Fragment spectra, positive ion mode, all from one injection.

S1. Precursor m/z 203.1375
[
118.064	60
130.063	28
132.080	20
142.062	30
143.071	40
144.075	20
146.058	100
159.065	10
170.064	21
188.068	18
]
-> The ion is C9H19N2O3+. Confidence 0.98. Elutes at 0.8 min.
Assigned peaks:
- 118.064 C8H8N+
- 132.080 C9H10N+
- 143.071 C7H11O3+

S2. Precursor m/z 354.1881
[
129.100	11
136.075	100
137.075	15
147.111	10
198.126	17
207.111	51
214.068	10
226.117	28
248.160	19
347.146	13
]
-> Fragments with one fitting formula: 147.111 C6H15N2O2+. Elutes at 3.6 min.

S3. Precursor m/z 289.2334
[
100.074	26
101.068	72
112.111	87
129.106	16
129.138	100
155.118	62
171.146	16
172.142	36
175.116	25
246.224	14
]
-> Fragments with one fitting formula: 172.142 C8H18N3O+, 129.138 C7H17N2+, 112.111 C7H14N+. Elutes at 3.7 min.

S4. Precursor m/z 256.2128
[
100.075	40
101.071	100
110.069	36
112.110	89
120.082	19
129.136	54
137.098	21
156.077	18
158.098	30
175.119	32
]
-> Fragments with one fitting formula: 101.071 C4H9N2O+. Elutes at 3.7 min.

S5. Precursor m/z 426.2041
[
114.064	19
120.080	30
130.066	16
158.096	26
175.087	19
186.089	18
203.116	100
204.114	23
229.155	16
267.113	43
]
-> Tentative formulas, best first: C20H32N3O5S+ (score 0.09, explains 100%). Fragments with one fitting formula: 158.096 C11H12N+, 114.064 C4H8N3O+. Elutes at 3.8 min.

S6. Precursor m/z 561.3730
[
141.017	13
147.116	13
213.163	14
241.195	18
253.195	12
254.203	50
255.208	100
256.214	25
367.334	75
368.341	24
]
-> Best ion formula, uncertain: C33H53O7+. Confidence 0.66. Elutes at 5.7 min.
Assigned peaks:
- 141.017 C6H5O4+
- 147.116 C11H15+
- 213.163 C16H21+
- 241.195 C18H25+
- 253.195 C19H25+
- 255.208 C19H27+
- 367.334 C27H43+
Structure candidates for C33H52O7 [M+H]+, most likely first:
- 30% Vitamin D3 glucosiduronate, C=C1CCC(OC2OC(C(=O)O)C(O)C(O)C2O)CC1=CC=C1CCCC2(C)C1CCC2C(C)CCCC(C)C
- 70% not listed

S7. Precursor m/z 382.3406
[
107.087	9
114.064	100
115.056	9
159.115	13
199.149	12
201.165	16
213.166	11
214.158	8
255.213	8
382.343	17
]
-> Tentative formulas, best first: C22H44N3O2+ (score 0.18, explains 65%). Fragments with one fitting formula: 114.064 C4H8N3O+. Elutes at 6.3 min.

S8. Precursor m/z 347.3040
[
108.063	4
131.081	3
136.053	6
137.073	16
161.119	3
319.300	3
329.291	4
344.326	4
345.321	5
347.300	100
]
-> Losses from the precursor: H2O to 329.291. Elutes at 6.8 min.

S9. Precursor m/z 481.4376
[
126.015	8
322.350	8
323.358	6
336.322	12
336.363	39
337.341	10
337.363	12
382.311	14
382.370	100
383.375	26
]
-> Tentative formulas, best first: C29H57N2O3+ (score 0.14, explains 45%). Elutes at 8.3 min.

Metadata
Source given for the study: animalia
Acquired on: maXis
Preparation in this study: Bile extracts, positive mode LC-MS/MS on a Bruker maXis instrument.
Material: bile
Method: positive mode LC-MS/MS, maXis
Dataset: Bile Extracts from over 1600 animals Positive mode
